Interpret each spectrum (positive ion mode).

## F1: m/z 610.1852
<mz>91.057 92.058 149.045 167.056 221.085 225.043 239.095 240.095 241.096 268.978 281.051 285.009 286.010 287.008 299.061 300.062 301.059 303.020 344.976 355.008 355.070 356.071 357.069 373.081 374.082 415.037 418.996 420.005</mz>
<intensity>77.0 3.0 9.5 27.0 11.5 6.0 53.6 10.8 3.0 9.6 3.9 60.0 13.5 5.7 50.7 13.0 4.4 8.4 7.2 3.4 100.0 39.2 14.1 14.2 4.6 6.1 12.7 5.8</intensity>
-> Reads as siloxane background ion. tR 42 s.

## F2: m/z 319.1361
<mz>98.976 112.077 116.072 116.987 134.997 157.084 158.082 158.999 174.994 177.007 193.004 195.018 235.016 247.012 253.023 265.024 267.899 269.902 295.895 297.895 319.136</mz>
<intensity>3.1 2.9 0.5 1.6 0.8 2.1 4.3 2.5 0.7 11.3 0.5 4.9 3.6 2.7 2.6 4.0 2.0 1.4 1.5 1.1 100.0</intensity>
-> Precursor loses C6H10O5 to 157.084. Tentative composition C12H24NaO8+. This scan alone may not settle the call. tR 42 s.

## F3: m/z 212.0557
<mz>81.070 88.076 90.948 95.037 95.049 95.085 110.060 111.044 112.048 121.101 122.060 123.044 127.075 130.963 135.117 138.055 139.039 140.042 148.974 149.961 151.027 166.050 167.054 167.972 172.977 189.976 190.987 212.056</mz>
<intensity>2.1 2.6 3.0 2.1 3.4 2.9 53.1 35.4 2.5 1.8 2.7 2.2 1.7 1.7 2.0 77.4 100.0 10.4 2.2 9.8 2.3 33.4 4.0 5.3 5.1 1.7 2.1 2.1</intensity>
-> Precursor loses CH2O2 to 166.050, C2H2O3 to 138.055. Likely DIMBOA, COc1ccc2c(c1)OC(O)C(=O)N2O (C9H9NO5, [M+H]+). tR 43 s.
Ranked candidates for C9H9NO5 [M+H]+: DIMBOA, COc1ccc2c(c1)OC(O)C(=O)N2O (74%); 2,5-dihydroxy-7-methoxy-4H-1,4-benzoxazin-3-one, COc1cc(O)c2c(c1)OC(O)C(=O)N2 (3%); something else (23%)

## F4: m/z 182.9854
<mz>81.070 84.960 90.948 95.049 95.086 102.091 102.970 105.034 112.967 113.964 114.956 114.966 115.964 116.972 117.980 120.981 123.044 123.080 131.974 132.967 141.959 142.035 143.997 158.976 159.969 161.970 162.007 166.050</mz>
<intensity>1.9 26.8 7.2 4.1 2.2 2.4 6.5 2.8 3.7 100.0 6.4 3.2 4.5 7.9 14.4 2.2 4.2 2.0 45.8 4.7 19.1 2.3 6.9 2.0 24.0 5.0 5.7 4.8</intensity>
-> Reads as inorganic or metal-containing ion. tR 44 s.

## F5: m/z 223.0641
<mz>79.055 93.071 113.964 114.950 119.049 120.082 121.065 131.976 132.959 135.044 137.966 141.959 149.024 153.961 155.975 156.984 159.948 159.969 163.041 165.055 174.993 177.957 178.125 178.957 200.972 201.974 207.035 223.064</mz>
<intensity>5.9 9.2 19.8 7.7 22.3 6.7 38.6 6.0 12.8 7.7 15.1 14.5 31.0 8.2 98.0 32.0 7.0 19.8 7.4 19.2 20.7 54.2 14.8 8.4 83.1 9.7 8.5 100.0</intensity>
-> Reads as inorganic or metal-containing ion. This scan alone may not settle the call. tR 45 s.

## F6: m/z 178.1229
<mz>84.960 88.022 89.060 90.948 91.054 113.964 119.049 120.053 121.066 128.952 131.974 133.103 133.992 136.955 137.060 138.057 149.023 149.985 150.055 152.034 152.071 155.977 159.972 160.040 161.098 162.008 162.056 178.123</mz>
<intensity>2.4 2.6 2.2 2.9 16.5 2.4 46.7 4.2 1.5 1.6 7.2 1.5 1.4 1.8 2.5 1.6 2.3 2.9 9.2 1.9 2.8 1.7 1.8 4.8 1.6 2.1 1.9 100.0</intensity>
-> Precursor loses C3H9N to 119.049. The ion is C11H16NO+. This scan alone may not settle the call. tR 46 s.

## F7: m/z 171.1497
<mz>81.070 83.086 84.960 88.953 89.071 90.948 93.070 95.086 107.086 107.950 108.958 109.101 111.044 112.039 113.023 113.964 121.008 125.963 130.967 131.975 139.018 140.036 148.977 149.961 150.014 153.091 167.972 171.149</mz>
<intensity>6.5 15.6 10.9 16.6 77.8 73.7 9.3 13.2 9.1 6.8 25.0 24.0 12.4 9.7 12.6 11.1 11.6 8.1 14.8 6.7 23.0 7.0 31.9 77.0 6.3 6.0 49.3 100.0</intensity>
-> Tentative composition C9H19N2O+. This spectrum alone may not be enough to confirm it. Some main peaks are unassigned, so the spectrum may be mixed. tR 46 s.

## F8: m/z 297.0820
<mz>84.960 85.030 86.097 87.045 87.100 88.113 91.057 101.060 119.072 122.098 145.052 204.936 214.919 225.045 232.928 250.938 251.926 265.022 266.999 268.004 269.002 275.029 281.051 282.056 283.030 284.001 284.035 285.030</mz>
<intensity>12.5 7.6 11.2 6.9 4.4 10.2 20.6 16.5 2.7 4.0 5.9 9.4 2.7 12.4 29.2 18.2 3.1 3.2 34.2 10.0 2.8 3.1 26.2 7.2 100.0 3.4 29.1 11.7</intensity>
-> Low-mass fragments fit 88.113 C5H14N+, 86.097 C5H12N+. Formula: undetermined. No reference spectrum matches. tR 46 s.

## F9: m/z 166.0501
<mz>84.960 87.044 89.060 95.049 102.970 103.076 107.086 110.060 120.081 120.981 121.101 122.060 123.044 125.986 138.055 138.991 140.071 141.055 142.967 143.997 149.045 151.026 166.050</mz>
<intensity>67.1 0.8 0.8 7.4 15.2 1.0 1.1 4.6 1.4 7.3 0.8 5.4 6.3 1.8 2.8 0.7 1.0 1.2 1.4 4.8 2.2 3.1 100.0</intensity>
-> Tentative composition C8H8NO3+. May be an in-source fragment. tR 48 s.

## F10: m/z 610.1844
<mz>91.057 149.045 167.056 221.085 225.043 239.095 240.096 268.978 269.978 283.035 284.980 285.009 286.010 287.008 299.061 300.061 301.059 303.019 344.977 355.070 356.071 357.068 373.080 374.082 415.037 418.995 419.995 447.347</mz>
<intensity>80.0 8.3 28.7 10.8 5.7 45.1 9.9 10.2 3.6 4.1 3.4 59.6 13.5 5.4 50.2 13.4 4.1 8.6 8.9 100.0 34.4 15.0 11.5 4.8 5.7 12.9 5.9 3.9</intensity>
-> Reads as siloxane background ion. tR 48 s.

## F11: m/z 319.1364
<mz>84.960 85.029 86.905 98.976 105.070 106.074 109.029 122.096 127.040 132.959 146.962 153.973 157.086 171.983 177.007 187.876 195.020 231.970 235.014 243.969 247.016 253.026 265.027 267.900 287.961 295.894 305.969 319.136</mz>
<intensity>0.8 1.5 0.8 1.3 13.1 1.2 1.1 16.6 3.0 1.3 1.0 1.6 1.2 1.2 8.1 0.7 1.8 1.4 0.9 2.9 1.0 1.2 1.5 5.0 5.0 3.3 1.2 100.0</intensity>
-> Tentative composition C12H24NaO8+. This scan alone may not settle the call. tR 48 s.

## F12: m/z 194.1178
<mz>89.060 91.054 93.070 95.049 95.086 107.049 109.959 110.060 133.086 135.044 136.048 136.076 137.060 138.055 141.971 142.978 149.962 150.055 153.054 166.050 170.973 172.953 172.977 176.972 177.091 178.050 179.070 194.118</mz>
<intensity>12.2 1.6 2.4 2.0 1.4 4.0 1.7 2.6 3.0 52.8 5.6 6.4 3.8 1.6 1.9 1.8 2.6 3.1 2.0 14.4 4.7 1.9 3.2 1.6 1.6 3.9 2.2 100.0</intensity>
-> Precursor loses C3H9N to 135.044. C11H16NO2+; most likely C11H15NO2 as [M+H]+. No structure assigned. tR 49 s.

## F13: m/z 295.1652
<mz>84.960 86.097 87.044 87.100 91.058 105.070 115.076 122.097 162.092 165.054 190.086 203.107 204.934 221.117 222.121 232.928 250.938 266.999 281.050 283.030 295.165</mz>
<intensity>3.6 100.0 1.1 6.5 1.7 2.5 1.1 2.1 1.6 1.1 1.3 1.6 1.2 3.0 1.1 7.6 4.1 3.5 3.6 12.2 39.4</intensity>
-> [M+H]+ of C15H22N2O4; a weak lead is Ile-Tyr, CCC(C)C(N)C(=O)NC(Cc1ccc(O)cc1)C(=O)O or something close to it. Class: Carboxylic acids and derivatives. tR 49 s.
Ranked candidates for C15H22N2O4 [M+H]+: H-Leu-Tyr-OH, CC(C)CC(N)C(=O)NC(Cc1ccc(O)cc1)C(=O)O (15%); Ile-Tyr, CCC(C)C(N)C(=O)NC(Cc1ccc(O)cc1)C(=O)O (5%); something else (80%)

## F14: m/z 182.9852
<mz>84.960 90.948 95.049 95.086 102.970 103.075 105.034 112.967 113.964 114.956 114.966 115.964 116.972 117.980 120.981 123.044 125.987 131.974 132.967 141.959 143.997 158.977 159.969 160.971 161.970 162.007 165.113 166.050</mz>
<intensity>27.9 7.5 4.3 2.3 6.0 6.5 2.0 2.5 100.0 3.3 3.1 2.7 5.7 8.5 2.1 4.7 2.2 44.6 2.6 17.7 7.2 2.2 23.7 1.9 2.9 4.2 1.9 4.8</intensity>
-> Reads as inorganic or metal-containing ion. tR 49 s.

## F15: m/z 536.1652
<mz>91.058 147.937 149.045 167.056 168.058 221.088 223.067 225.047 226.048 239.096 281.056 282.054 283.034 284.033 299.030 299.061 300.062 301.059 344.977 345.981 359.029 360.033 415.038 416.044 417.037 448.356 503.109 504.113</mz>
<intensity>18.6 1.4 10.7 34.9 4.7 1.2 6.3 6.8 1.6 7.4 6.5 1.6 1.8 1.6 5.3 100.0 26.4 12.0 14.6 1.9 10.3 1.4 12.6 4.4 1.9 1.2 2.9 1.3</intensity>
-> Reads as siloxane background ion. tR 50 s.

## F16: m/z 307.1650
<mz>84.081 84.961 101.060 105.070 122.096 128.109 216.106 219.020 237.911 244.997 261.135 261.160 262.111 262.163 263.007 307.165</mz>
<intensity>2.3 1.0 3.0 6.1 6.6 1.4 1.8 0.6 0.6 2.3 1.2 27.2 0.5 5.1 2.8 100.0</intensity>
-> Precursor loses CH2O2 to 261.160. Tentative composition C16H23N2O4+. This scan alone may not settle the call. tR 50 s.

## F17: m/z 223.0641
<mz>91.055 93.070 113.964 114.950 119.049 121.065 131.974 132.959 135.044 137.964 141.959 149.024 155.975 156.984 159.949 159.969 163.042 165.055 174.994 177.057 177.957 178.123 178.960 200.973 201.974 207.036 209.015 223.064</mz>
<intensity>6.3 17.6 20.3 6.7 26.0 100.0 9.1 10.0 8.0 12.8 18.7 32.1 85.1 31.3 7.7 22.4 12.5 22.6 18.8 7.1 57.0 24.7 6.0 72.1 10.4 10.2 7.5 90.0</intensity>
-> Reads as inorganic or metal-containing ion. This scan alone may not settle the call. tR 51 s.

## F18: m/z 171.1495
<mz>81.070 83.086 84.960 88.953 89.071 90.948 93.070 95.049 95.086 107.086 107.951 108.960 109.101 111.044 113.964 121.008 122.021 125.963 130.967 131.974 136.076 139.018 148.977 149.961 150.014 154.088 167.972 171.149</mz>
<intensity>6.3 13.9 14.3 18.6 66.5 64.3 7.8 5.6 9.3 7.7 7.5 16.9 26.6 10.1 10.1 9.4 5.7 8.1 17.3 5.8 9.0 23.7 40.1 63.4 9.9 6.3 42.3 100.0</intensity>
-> Tentative composition C9H19N2O+. This scan alone may not settle the call. Some main peaks are unassigned, so the spectrum may be mixed. tR 52 s.

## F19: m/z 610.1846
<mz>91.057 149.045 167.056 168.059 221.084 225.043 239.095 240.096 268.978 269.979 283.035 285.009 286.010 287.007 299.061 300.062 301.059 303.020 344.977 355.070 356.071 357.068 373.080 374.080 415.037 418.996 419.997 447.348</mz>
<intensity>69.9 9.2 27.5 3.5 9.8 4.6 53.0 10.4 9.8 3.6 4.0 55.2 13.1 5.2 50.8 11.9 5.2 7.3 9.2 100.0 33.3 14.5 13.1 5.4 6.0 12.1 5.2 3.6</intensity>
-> Reads as siloxane background ion. tR 53 s.

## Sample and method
Organism: Zea mays with Bacillus subtilis
Acquired on: Q-Exactive
Preparation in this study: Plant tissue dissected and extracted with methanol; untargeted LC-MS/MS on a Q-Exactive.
Extract: methanol
Treatment: Bacillus subtilis inoculation
Material: corn plant tissue
Study: Corn-Bacillus Interaction V
